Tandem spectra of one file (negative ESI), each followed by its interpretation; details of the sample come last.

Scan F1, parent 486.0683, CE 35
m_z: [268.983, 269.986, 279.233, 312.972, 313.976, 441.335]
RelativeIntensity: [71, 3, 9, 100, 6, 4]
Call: Reads as inorganic or metal-containing ion.

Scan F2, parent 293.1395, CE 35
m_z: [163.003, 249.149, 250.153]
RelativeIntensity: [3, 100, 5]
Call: Likely formula C16H22O5 ([M-H]-, ion C16H21O5-).
Peak assignments: m/z 249.149 C15H21O3- (loss of CO2)

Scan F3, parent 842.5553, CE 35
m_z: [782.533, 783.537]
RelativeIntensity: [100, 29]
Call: Best ion formula, uncertain: C45H81NO11P-.
Peak assignments: m/z 782.533 C43H77NO9P- (loss of C2H4O2)

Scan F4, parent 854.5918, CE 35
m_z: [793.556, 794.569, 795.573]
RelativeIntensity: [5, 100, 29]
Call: Likely the lipid PE 40:4 (C45H82NO8P, [M+CH3COO]-).
Peak assignments: m/z 794.569 C45H81NO8P- (loss of C2H4O2)

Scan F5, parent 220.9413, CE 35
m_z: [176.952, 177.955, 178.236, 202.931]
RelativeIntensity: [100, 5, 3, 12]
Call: Likely formula C7H4Cl2O4 ([M-H]-, ion C7H3Cl2O4-).
Structure candidates for C7H4Cl2O4 [M-H]-, most likely first: 3,5-dichloro-2,6-dihydroxybenzoic acid, O=C(O)c1c(O)c(Cl)cc(Cl)c1O (0.22) | 3,5-dichloro-2,4-dihydroxybenzoic acid, O=C(O)c1cc(Cl)c(O)c(Cl)c1O (0.04) | other (0.74)
Peak assignments: m/z 176.952 C6H3Cl2O2- (loss of CO2)

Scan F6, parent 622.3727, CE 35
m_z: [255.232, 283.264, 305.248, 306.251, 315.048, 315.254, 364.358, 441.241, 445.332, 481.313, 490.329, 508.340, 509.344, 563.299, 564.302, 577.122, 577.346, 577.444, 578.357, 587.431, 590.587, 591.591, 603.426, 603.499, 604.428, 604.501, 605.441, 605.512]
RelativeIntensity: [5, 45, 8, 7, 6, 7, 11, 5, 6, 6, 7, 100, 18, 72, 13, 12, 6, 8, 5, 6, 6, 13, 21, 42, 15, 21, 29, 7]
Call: A weak lead: PC 22:1;O2, C30H58NO10P, [M-H]-.
Peak assignments: m/z 255.232 C16H31O2- | m/z 283.264 C18H35O2- | m/z 305.248 C20H33O2- | m/z 315.048 C9H16O10P- | m/z 315.254 C18H35O4- | m/z 364.358 C24H46NO- | m/z 445.332 C28H45O4- | m/z 508.340 C25H51NO7P- | m/z 563.299 C27H48O10P- (loss of C3H9N)

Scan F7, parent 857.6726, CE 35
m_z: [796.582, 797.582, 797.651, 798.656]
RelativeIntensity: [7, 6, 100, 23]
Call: Best ion formula, uncertain: C48H94N2O8P-.

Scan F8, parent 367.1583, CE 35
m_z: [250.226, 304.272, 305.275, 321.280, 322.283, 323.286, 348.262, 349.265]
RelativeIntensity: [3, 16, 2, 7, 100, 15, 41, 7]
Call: Best ion formula, uncertain: C19H27O5S-. Much of the strong signal is not assigned to this ion.

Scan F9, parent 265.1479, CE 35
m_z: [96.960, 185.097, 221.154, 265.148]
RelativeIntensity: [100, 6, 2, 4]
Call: Best ion formula, uncertain: C12H25O4S-.
Structure candidates for C12H26O4S [M-H]-, most likely first: Dodecyl sulfate, CCCCCCCCCCCCOS(=O)(=O)O (0.26) | 10-methylundecyl hydrogen sulfate, CC(C)CCCCCCCCCOS(=O)(=O)O (0.05) | 2-methylundecyl hydrogen sulfate, CCCCCCCCCC(C)COS(=O)(=O)O (0.05) | 5-methylundecyl hydrogen sulfate, CCCCCCC(C)CCCCOS(=O)(=O)O (0.04) | 4-methylundecyl hydrogen sulfate, CCCCCCCC(C)CCCOS(=O)(=O)O (0.04) | other (0.56)
Peak assignments: m/z 96.960 HO4S- | m/z 265.148 C12H25O4S- precursor

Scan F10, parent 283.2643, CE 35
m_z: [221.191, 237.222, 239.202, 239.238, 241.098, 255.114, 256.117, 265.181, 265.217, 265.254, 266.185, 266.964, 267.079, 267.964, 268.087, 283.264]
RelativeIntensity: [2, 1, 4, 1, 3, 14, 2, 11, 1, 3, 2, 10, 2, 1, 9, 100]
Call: The ion is C18H35O2-.

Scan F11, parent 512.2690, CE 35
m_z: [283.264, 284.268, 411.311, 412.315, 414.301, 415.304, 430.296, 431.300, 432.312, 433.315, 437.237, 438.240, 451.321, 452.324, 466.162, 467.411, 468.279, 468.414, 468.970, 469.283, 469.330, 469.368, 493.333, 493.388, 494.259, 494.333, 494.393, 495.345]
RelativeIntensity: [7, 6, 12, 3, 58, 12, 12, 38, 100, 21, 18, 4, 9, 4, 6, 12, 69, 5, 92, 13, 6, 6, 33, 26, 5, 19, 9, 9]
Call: Tentatively Sulfoglycolithocholic acid, CC(CCC(=O)NCC(=O)O)C1CCC2C3CCC4CC(OS(=O)(=O)O)CCC4(C)C3CCC12C (C26H43NO7S, [M-H]-). Much of the strong signal is not assigned to this ion.

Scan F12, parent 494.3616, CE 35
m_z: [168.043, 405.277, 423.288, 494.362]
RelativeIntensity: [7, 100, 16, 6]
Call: Best ion formula, uncertain: C25H53NO6P-.
Structure candidates for C25H54NO6P [M-H]-, most likely first: CCCCCCCCCCCCCCCCCCOCC(O)COP(=O)(O)OCCN(C)C (0.15) | other (0.85)
Peak assignments: m/z 168.043 C4H11NO4P- | m/z 405.277 C21H42O5P- (loss of C4H11NO) | m/z 423.288 C21H44O6P- (loss of C4H9N) | m/z 494.362 C25H53NO6P- precursor

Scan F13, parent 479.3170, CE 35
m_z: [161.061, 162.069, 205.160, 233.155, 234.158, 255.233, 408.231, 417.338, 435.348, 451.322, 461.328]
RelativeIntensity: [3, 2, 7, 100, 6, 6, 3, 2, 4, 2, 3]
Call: Best ion formula, uncertain: C31H43O4-.
Peak assignments: m/z 205.160 C14H21O- | m/z 233.155 C15H21O2- | m/z 255.233 C16H31O2-

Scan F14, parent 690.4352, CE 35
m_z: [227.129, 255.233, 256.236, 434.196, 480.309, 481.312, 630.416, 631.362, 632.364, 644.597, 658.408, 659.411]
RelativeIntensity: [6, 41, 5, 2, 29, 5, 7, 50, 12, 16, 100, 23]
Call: Best ion formula, uncertain: C35H65NO10P-.
Peak assignments: m/z 227.129 C12H19O4- | m/z 255.233 C16H31O2- | m/z 480.309 C23H47NO7P- | m/z 630.416 C33H61NO8P- (loss of C2H4O2) | m/z 631.362 C32H56O10P- (loss of C3H9N) | m/z 658.408 C34H61NO9P- (loss of CH4O)

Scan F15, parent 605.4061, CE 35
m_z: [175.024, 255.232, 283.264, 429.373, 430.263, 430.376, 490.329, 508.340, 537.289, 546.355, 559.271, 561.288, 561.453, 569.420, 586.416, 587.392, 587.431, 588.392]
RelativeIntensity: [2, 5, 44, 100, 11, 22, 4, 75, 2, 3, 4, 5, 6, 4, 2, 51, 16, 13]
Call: Best ion formula, uncertain: C35H57O8-.
Peak assignments: m/z 255.232 C16H31O2- | m/z 283.264 C18H35O2- | m/z 429.373 C29H49O2- | m/z 508.340 C29H48O7-•

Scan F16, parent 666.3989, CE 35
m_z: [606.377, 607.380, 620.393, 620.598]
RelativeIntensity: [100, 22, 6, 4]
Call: Best ion formula, uncertain: C32H61NO11P-.
Peak assignments: m/z 606.377 C30H57NO9P- (loss of C2H4O2) | m/z 620.393 C31H59NO9P- (loss of CH2O2)

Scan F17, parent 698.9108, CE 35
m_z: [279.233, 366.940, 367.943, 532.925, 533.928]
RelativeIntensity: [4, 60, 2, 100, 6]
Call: Reads as inorganic or metal-containing ion.

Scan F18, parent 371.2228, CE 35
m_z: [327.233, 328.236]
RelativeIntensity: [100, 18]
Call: Likely formula C23H32O4 ([M-H]-, ion C23H31O4-).
Structure candidates for C23H32O4 [M-H]-, most likely first: Hongoquercin A, Cc1cc2c(c(O)c1C(=O)O)CC1C(C)(CCC3C(C)(C)CCCC31C)O2 (0.07) | COc1cc(C)c2c(c1)CCC(C)(CCC=C(C)CC=CC(C)C(=O)O)O2 (0.03) | other (0.90)
Peak assignments: m/z 327.233 C22H31O2- (loss of CO2)

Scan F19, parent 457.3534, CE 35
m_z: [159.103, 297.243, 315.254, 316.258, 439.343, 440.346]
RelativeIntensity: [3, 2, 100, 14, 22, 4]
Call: Likely formula C26H50O6 ([M-H]-, ion C26H49O6-).
Peak assignments: m/z 315.254 C18H35O4- | m/z 439.343 C26H47O5- (loss of H2O)
